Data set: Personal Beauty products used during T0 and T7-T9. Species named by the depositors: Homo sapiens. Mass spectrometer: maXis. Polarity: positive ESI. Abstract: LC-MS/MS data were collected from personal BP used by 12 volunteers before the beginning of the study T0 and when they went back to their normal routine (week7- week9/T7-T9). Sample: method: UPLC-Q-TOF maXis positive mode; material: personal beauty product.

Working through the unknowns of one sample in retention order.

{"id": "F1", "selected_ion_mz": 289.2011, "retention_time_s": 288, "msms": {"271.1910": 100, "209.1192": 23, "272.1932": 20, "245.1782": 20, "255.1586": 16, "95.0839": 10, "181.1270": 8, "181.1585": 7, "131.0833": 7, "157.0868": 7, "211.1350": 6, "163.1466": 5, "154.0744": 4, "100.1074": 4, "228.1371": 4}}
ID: Ion formula probably C15H29O5+.
Peak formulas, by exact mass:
- m/z 157.0868 C8H13O3+ loss of C7H16O2
- m/z 163.1466 C12H19+ loss of C3H10O5
- m/z 181.1585 C12H21O+ loss of C3H8O4
- m/z 255.1586 C14H23O4+ loss of CH6O
- m/z 271.1910 C15H27O4+ loss of H2O

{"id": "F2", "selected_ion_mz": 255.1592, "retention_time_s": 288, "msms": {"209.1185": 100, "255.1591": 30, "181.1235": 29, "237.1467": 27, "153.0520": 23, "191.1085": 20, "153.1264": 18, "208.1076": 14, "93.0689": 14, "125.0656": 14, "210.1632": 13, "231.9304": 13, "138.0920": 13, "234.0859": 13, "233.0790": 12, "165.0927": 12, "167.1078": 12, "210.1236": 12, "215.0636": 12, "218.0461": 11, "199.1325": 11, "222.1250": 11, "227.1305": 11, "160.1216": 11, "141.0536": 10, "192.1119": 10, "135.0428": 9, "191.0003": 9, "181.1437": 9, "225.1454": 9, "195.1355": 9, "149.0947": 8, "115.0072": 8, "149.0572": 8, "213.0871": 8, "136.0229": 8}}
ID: Ion formula probably C14H23O4+.
Peak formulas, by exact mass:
- m/z 93.0689 C7H9+ loss of C7H14O4
- m/z 135.0428 C8H7O2+ loss of C6H16O2
- m/z 141.0536 C7H9O3+ loss of C7H14O
- m/z 149.0947 C10H13O+ loss of C4H10O3
- m/z 153.1264 C10H17O+ loss of C4H6O3
- m/z 167.1078 C10H15O2+ loss of C4H8O2
- m/z 181.1235 C11H17O2+ loss of C3H6O2
- m/z 199.1325 C11H19O3+ loss of C3H4O
- m/z 209.1185 C12H17O3+ loss of C2H6O
- m/z 237.1467 C14H21O3+ loss of H2O
- m/z 255.1591 precursor

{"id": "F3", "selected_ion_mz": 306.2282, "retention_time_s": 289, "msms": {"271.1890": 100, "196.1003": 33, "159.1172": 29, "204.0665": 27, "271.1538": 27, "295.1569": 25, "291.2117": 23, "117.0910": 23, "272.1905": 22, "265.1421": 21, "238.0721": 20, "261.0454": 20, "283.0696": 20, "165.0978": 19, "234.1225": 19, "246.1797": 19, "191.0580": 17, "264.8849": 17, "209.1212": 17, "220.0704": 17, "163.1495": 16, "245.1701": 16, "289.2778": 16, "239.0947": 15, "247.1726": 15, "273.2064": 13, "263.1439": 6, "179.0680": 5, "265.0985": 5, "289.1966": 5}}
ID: Neutral losses: H2O + NH3 to 271.1890. No confident formula. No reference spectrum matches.

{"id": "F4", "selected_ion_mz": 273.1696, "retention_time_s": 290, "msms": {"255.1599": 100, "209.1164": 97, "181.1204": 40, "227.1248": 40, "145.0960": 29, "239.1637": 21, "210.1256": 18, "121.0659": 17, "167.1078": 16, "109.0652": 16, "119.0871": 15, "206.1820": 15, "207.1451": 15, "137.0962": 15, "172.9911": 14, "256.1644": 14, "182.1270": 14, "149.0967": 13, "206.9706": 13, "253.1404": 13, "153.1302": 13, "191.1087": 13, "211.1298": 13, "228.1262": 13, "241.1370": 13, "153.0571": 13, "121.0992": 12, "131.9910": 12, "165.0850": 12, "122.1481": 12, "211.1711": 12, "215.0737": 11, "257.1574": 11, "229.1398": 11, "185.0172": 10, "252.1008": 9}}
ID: Ion formula probably C14H25O5+.

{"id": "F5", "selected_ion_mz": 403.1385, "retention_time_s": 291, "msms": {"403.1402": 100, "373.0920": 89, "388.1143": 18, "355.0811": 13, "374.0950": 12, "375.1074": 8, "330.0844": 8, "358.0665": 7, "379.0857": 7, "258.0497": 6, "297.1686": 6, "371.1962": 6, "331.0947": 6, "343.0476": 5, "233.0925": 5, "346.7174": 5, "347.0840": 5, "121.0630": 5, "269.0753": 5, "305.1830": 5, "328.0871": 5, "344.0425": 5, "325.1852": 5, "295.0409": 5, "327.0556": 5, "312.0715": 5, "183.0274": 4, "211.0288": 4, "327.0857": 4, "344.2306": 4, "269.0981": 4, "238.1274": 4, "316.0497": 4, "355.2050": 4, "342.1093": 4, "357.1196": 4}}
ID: C21H23O8+; most likely C21H22O8 as [M+H]+. No structure assigned.
Ranked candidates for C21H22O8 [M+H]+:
- Hexamethylquercetagetin, COc1ccc(-c2oc3cc(OC)c(OC)c(OC)c3c(=O)c2OC)cc1OC 0.09
- COc1ccc(OC)c(-c2cc(=O)c3c(OC)c(OC)c(OC)c(OC)c3o2)c1 0.08
- Nobiletin, COc1ccc(-c2cc(=O)c3c(OC)c(OC)c(OC)c(OC)c3o2)cc1OC 0.06
- not listed 0.77
Peak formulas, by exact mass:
- m/z 183.0274 C8H7O5+
- m/z 269.0981 C20H13O+ loss of CH10O7
- m/z 327.0857 C18H15O6+ loss of C3H8O2
- m/z 331.0947 C21H15O4+ loss of H8O4
- m/z 355.0811 C19H15O7+ loss of C2H8O
- m/z 373.0920 C19H17O8+ loss of C2H6
- m/z 375.1074 C19H19O8+ loss of C2H4
- m/z 403.1402 precursor

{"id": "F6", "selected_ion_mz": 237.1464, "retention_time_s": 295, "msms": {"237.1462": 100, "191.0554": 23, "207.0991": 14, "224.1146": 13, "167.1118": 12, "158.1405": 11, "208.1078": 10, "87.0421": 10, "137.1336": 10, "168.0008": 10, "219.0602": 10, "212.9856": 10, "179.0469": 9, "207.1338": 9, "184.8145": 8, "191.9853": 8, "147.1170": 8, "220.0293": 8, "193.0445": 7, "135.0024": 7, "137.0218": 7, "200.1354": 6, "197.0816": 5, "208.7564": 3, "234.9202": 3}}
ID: Ion formula probably C12H22NaO3+. Another ion of the same compound would help confirm this.

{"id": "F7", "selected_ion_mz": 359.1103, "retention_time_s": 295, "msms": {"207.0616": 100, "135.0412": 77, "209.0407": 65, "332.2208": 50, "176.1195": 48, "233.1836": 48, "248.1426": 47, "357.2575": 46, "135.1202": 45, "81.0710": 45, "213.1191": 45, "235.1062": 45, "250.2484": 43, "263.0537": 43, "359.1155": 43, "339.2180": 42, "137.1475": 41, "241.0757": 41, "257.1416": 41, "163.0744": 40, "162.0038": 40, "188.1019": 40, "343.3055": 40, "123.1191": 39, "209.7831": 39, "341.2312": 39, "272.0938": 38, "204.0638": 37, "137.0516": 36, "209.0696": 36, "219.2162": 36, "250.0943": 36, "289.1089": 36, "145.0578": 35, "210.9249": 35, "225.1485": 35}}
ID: Ion formula probably C17H20NaO7+. Much of the strong signal is not assigned to this ion.

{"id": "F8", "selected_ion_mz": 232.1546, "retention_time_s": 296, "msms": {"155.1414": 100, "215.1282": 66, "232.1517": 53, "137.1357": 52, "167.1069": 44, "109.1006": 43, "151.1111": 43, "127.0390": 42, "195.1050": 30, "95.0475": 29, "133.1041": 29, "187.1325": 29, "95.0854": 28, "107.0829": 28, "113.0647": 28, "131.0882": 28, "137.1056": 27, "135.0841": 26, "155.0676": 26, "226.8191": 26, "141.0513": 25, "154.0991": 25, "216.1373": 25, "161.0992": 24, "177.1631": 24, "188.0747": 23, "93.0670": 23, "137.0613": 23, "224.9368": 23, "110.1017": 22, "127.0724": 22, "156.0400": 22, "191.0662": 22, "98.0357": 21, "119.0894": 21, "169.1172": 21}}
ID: Neutral losses: NH3 to 215.1282, CH3NO to 187.1325. By mass alone: 95.0854 C7H11+. No confident formula. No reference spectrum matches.

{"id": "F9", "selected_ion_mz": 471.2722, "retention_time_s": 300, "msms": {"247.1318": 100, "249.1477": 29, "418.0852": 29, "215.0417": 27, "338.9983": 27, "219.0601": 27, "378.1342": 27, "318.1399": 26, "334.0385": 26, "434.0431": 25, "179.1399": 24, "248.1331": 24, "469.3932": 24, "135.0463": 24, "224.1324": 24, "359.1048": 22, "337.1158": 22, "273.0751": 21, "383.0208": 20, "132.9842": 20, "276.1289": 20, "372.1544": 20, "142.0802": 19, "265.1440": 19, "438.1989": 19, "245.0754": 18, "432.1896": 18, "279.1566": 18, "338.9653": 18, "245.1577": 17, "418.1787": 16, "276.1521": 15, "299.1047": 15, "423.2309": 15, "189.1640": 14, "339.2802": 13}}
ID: Ion formula C26H40NaO6+; adduct and structure open. Another ion of the same compound would help confirm this. Much of the strong signal is not assigned to this ion.

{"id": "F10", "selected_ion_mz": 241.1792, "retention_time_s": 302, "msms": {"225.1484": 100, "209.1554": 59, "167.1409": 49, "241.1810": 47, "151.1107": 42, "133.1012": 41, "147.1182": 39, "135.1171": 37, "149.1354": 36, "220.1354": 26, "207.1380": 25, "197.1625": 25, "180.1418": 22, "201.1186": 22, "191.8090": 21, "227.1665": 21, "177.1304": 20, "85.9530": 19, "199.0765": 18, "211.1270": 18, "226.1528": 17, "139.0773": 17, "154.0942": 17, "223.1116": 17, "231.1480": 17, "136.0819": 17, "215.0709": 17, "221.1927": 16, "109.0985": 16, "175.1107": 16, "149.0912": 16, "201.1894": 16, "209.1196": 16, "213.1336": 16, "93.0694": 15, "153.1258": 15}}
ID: By mass alone: 135.1171 C10H15+. No confident formula. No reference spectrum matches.

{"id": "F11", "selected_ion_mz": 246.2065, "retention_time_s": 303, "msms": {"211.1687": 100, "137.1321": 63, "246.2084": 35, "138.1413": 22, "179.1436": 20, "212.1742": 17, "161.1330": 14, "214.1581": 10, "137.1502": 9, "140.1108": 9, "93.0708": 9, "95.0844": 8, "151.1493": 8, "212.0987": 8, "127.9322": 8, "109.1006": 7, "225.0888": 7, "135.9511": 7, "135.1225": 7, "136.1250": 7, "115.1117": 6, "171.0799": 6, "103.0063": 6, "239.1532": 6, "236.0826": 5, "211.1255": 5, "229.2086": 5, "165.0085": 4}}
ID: Ion formula probably C13H28NO3+.
Peak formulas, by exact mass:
- m/z 93.0708 C7H9+ loss of C6H19NO3
- m/z 95.0844 C7H11+ loss of C6H17NO3
- m/z 109.1006 C8H13+ loss of C5H15NO3
- m/z 115.1117 C7H15O+ loss of C6H13NO2
- m/z 137.1321 C10H17+ loss of C3H11NO3
- m/z 151.1493 C11H19+ loss of C2H9NO3
- m/z 161.1330 C12H17+ loss of CH11NO3
- m/z 179.1436 C12H19O+ loss of CH9NO2
- m/z 211.1687 C13H23O2+ loss of H2O + NH3
- m/z 246.2084 precursor

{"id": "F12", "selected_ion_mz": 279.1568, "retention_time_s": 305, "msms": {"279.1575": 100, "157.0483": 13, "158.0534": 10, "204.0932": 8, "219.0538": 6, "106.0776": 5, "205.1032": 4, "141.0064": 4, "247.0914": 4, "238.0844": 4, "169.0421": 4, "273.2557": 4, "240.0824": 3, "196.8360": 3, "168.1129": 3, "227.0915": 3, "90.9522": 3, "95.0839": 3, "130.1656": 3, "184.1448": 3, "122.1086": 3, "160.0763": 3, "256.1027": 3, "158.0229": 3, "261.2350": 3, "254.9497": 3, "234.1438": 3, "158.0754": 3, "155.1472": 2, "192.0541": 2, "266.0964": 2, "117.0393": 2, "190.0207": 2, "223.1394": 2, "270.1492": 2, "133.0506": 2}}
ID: Ion formula probably C14H24NaO4+. Another ion of the same compound would help confirm this.

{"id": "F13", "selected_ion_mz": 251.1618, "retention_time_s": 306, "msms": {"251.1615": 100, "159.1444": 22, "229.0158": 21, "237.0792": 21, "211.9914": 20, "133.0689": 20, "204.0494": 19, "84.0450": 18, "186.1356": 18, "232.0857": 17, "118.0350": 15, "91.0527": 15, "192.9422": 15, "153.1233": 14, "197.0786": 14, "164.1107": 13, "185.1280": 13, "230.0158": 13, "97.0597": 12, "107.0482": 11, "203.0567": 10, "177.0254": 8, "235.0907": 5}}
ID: Ion formula probably C13H24NaO3+. Another ion of the same compound would help confirm this. Much of the strong signal is not assigned to this ion.

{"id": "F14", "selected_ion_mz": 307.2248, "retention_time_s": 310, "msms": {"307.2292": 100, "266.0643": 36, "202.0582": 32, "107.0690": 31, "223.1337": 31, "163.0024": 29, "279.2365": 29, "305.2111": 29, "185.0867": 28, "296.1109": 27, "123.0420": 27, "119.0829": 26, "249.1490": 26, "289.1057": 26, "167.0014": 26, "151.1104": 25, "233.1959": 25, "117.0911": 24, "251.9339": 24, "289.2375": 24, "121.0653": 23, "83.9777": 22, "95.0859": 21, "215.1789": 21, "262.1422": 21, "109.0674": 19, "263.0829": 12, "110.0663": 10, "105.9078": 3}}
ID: Ion formula probably C19H31O3+. The call may need more than this one scan.

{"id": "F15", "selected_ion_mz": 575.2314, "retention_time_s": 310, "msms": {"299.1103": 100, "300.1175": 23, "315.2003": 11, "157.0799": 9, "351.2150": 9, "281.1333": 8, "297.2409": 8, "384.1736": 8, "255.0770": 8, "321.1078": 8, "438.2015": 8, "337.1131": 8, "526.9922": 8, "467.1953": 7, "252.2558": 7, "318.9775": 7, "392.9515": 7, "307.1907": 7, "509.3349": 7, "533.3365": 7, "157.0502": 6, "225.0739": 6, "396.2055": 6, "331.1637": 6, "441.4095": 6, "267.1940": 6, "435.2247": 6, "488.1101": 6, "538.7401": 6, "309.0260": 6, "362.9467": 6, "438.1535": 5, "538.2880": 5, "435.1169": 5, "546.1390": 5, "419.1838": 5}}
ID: Tentatively Triethyl citrate, CCOC(=O)CC(O)(CC(=O)OCC)C(=O)OCC (C12H20O7, [2M+Na]+). Likely class: Carboxylic acids and derivatives. Another ion of the same compound would help confirm this.
Peak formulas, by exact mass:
- m/z 157.0502 C7H9O4+
- m/z 307.1907 C18H27O4+
- m/z 309.0260 C13H9O9+
- m/z 435.1169 C17H23O13+ loss of C7H17NaO
- m/z 435.2247 C20H35O10+ loss of C4H5NaO4

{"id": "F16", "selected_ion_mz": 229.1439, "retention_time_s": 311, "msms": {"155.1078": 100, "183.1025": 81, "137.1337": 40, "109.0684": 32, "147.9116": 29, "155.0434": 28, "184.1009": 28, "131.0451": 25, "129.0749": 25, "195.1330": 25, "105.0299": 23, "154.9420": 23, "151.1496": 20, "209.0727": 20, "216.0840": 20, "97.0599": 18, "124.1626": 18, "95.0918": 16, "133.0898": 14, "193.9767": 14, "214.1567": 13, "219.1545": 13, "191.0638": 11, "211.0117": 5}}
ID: Neutral losses: C2H6O to 183.1025. By mass alone: 155.1078 C9H15O2+, 137.1337 C10H17+. No confident formula. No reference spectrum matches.
